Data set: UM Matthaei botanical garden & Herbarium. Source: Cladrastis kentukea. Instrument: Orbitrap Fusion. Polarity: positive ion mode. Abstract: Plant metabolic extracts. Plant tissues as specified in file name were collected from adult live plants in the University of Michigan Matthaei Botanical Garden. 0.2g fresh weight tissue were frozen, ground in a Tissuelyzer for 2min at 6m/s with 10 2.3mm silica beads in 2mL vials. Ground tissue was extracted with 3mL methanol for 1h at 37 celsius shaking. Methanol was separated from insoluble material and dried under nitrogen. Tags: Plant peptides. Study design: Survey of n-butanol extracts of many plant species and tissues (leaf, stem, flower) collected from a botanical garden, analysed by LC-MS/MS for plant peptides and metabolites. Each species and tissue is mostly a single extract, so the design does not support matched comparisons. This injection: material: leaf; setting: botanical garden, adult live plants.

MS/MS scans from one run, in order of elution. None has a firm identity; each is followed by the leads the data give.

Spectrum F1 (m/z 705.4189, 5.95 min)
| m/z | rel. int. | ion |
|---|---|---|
| 231.1739 | 999 | C16H23O+ |
| 421.3460 | 612 | C30H45O+ |
| 439.3566 | 502 | C30H47O2+ |
| 203.1791 | 478 | C15H23+ |
| 217.1582 | 262 | C15H21O+ |
| 191.1789 | 250 | C14H23+ |
| 189.1638 | 225 | C14H21+ |
| 201.1632 | 203 | C15H21+ |
| 687.4049 | 196 |  |
| 249.1848 | 184 | C16H25O2+ |
| 219.1745 | 166 | C15H23O+ |
| 127.0389 | 165 | C6H7O3+ |
| 95.0858 | 139 | C7H11+ |
| 213.1633 | 133 | C16H21+ |
What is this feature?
Likely formula C39H60O11 ([M+H]+, ion C39H61O11+). Estimated probability 0.84.

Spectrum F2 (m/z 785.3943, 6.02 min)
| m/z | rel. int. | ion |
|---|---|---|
| 443.2784 | 999 | C27H39O5+ |
| 461.2890 | 701 | C27H41O6+ |
| 351.2314 | 419 | C24H31O2+ |
| 369.2413 | 305 | C24H33O3+ |
| 333.2204 | 148 | C24H29O+ |
| 85.0288 | 146 | C4H5O2+ |
| 91.0393 | 133 | C3H7O3+ |
| 387.2516 | 115 | C24H35O4+ |
| 97.0285 | 79 | C5H5O2+ |
| 425.2667 | 76 | C27H37O4+ |
| 61.0291 | 76 | C2H5O2+ |
| 127.0390 | 70 | C6H7O3+ |
| 341.2487 | 58 | C23H33O2+ |
| 323.2357 | 56 | C23H31O+ |
Best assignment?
Best ion formula, uncertain: C39H61O16+. Likely class: Steroids and steroid derivatives. Estimated probability 0.82.

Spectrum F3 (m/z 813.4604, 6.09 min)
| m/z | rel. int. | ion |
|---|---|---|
| 421.3458 | 999 | C30H45O+ |
| 439.3565 | 559 | C30H47O2+ |
| 141.0180 | 176 | C6H5O4+ |
| 203.1788 | 106 | C15H23+ |
| 215.1798 | 83 | C16H23+ |
| 219.1744 | 82 | C15H23O+ |
| 109.1014 | 72 | C8H13+ |
| 409.3452 | 71 | C29H45O+ |
| 145.0493 | 70 | C6H9O4+ |
| 201.1633 | 69 | C15H21+ |
| 177.1638 | 67 | C13H21+ |
| 381.3130 | 66 |  |
| 457.3665 | 64 | C30H49O3+ |
| 245.1897 | 63 | C17H25O+ |
What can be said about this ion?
[M+H]+ of C42H68O15; a weak lead is Kudzusaponin SA1, CC1(C)CC2C3=CCC4C5(C)CCC(OC6OC(C(=O)O)C(O)C(O)C6OC6OC(CO)C(O)C(O)C6O)C(C)(CO)C5CCC4(C)C3(C)CCC2(C)C(O)C1O or something close to it. Estimated probability 0.52.
Ranked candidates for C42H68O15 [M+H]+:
Kudzusaponin SA1, CC1(C)CC2C3=CCC4C5(C)CCC(OC6OC(C(=O)O)C(O)C(O)C6OC6OC(CO)C(O)C(O)C6O)C(C)(CO)C5CCC4(C)C3(C)CCC2(C)C(O)C1O 0.16
none of these 0.84

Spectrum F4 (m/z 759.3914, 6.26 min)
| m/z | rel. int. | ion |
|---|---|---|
| 741.3808 | 999 | C39H58NaO12+ loss of H2O |
| 697.3913 | 154 | C38H58NaO10+ loss of CH2O3 |
| 759.3886 | 109 | C39H60NaO13+ (precursor) |
| 184.0727 | 29 |  |
Identity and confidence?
Best ion formula, uncertain: C39H60NaO13+. Estimated probability 0.72.

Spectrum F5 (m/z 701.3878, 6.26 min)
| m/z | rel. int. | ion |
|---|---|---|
| 435.3250 | 999 | C30H43O2+ |
| 127.0389 | 335 | C6H7O3+ |
| 453.3359 | 294 | C30H45O3+ |
| 189.1635 | 252 | C14H21+ |
| 187.1480 | 251 | C14H19+ |
| 231.0495 | 206 | C9H11O7+ |
| 201.1634 | 199 | C15H21+ |
| 417.3153 | 174 | C30H41O+ |
| 215.1790 | 167 | C16H23+ |
| 85.0289 | 164 | C4H5O2+ |
| 213.1635 | 148 | C16H21+ |
| 175.1477 | 140 | C13H19+ |
| 173.1322 | 137 | C13H17+ |
| 109.1014 | 118 | C8H13+ |
Best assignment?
Best ion formula, uncertain: C39H57O11+. Estimated probability 0.90.

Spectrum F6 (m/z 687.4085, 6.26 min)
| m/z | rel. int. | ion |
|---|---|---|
| 189.1635 | 999 | C14H21+ |
| 687.4086 | 685 | C39H59O10+ (precursor) |
| 421.3466 | 499 | C30H45O+ |
| 285.2205 | 267 | C20H29O+ |
| 127.0389 | 163 | C6H7O3+ |
| 85.0290 | 118 | C4H5O2+ |
| 403.3365 | 117 | C30H43+ |
| 95.0856 | 113 | C7H11+ |
| 201.1637 | 104 | C15H21+ |
| 231.0497 | 100 | C9H11O7+ |
| 145.0493 | 97 | C6H9O4+ |
| 207.1747 | 95 | C14H23O+ |
| 215.1795 | 88 | C16H23+ |
| 287.2365 | 85 | C20H31O+ |
What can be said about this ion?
Best ion formula, uncertain: C39H59O10+. Estimated probability 0.81.

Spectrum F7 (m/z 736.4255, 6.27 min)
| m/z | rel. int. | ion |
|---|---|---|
| 453.3358 | 999 | C30H45O3+ |
| 435.3254 | 614 | C30H43O2+ |
| 189.1637 | 214 | C14H21+ |
| 215.1793 | 162 | C16H23+ |
| 273.1845 | 115 | C18H25O2+ |
| 203.1799 | 113 | C15H23+ |
| 201.1636 | 113 | C15H21+ |
| 407.3306 | 77 | C29H43O+ |
| 255.2096 | 76 | C19H27+ |
| 227.1791 | 76 | C17H23+ |
| 247.1690 | 64 | C16H23O2+ |
| 173.1324 | 60 | C13H17+ |
| 187.1480 | 60 | C14H19+ |
| 217.1957 | 59 | C16H25+ |
Which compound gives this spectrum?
Likely formula C39H58O12 ([M+NH4]+, ion C39H62NO12+). Estimated probability 0.83.

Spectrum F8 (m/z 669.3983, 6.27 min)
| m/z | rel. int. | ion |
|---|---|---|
| 403.3351 | 999 | C30H43+ |
| 187.1478 | 813 | C14H19+ |
| 267.2101 | 759 | C20H27+ |
| 241.1941 | 478 | C18H25+ |
| 213.1634 | 448 | C16H21+ |
| 127.0391 | 426 | C6H7O3+ |
| 149.1323 | 374 | C11H17+ |
| 201.1636 | 360 | C15H21+ |
| 227.1789 | 330 | C17H23+ |
| 243.2103 | 303 | C18H27+ |
| 669.3951 | 299 | C39H57O9+ (precursor) |
| 215.1793 | 296 | C16H23+ |
| 189.1637 | 277 | C14H21+ |
| 173.1326 | 263 | C13H17+ |
Annotation?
Best ion formula, uncertain: C39H57O9+. Estimated probability 0.77.

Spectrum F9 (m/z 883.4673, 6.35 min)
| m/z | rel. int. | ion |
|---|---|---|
| 439.3565 | 999 | C30H47O2+ |
| 421.3453 | 902 | C30H45O+ |
| 141.0180 | 515 | C6H5O4+ |
| 207.1741 | 496 | C14H23O+ |
| 189.1636 | 439 | C14H21+ |
| 233.1898 | 326 | C16H25O+ |
| 149.1323 | 317 | C11H17+ |
| 205.1588 | 298 | C14H21O+ |
| 509.3616 | 252 | C33H49O4+ |
| 409.3455 | 227 | C29H45O+ |
| 201.1637 | 192 | C15H21+ |
| 163.0597 | 187 | C6H11O5+ |
| 215.1791 | 178 | C16H23+ |
| 219.1743 | 170 | C15H23O+ |
Annotation?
Likely formula C45H70O17 ([M+H]+, ion C45H71O17+). Estimated probability 0.70.

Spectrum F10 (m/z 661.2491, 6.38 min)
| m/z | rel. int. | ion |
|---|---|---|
| 618.2311 | 999 | C31H38O13+• |
| 661.2495 | 988 | C33H41O14+ (precursor) |
| 619.2392 | 647 | C31H39O13+ loss of C2H2O |
| 431.1715 | 214 | C23H27O8+ |
| 590.2365 | 147 | C30H38O12+• |
| 472.1743 | 139 | C25H28O9+• |
| 558.2098 | 122 | C29H34O11+• |
| 504.2019 | 60 |  |
| 586.2056 | 41 |  |
| 517.2057 | 36 |  |
| 531.1882 | 24 |  |
Which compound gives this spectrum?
Best ion formula, uncertain: C33H41O14+. A better scan would help confirm this. Estimated probability 0.72.

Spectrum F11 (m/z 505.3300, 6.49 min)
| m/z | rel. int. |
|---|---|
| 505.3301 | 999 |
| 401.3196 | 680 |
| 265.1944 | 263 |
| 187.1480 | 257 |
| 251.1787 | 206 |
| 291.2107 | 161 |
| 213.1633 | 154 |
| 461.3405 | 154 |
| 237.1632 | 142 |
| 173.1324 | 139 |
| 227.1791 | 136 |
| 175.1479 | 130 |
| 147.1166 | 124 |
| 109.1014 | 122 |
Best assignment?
Losses from the precursor: CO2 to 461.3405. Formula candidates: C33H45O4+, score 0.79. If C33H45O4+: assigned ions: 461.3405 C32H45O2+, 401.3196 C30H41+, 291.2107 C22H27+, 265.1944 C20H25+, 251.1787 C19H23+, 237.1632 C18H21+, 227.1791 C17H23+, 213.1633 C16H21+, 187.1480 C14H19+, 175.1479 C13H19+, 173.1324 C13H17+, 147.1166 C11H15+, 109.1014 C8H13+.

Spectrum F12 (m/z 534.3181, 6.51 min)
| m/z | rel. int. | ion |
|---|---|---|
| 184.0731 | 999 | C5H15NO4P+ |
| 104.1072 | 862 | C5H14NO+ |
| 516.3078 | 427 | C26H47NO7P+ loss of H2O |
| 498.2968 | 104 | C26H45NO6P+ loss of 2 H2O |
| 86.0968 | 55 | C5H12N+ |
What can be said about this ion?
Probably PC 18:2, C26H48NO8P, as [M+H]+. Estimated probability 0.88.

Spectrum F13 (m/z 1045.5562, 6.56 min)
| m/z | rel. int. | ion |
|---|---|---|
| 423.3611 | 999 | C30H47O+ |
| 405.3500 | 237 | C30H45+ |
| 141.0181 | 174 | C6H5O4+ |
| 599.3912 | 135 | C36H55O7+ |
| 85.0288 | 132 | C4H5O2+ |
| 217.1944 | 124 | C16H25+ |
| 203.1801 | 95 | C15H23+ |
| 581.3810 | 95 | C36H53O6+ |
| 365.3190 | 83 | C27H41+ |
| 129.0545 | 82 | C6H9O3+ |
| 201.1644 | 81 | C15H21+ |
| 334.1591 | 77 |  |
| 189.1636 | 74 | C14H21+ |
| 334.1926 | 72 |  |
Annotation?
Likely formula C52H84O21 ([M+H]+, ion C52H85O21+). Estimated probability 0.86.

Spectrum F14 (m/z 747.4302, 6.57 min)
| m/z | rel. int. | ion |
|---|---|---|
| 189.1635 | 999 | C14H21+ |
| 747.4283 | 447 | C41H63O12+ (precursor) |
| 421.3451 | 361 | C30H45O+ |
| 285.2203 | 248 | C20H29O+ |
| 439.3554 | 219 | C30H47O2+ |
| 73.0289 | 163 | C3H5O2+ |
| 233.1903 | 102 | C16H25O+ |
| 95.0856 | 97 | C7H11+ |
| 115.0394 | 91 | C5H7O3+ |
| 334.1774 | 88 |  |
| 215.1801 | 85 | C16H23+ |
| 97.0283 | 84 | C5H5O2+ |
| 287.2355 | 82 | C20H31O+ |
| 141.0185 | 82 | C6H5O4+ |
Identity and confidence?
Best ion formula, uncertain: C41H63O12+. Likely class: Prenol lipids. Estimated probability 0.87.

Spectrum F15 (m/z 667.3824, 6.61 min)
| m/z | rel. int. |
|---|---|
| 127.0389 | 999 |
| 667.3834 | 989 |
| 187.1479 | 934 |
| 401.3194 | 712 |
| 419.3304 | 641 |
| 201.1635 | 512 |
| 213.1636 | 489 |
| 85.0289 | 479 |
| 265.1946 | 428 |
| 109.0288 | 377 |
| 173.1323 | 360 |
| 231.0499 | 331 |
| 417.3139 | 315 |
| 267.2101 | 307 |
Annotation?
Formula candidates: C39H55O9+, score 0.77. Top candidate: [M+H]+ of C39H54O9. If C39H55O9+: main product ions: 419.3304 C30H43O+, 417.3139 C30H41O+, 401.3194 C30H41+, 267.2101 C20H27+, 265.1946 C20H25+, 231.0499 C9H11O7+, 213.1636 C16H21+, 201.1635 C15H21+, 187.1479 C14H19+, 173.1323 C13H17+, 127.0389 C6H7O3+, 109.0288 C6H5O2+, 85.0289 C4H5O2+.
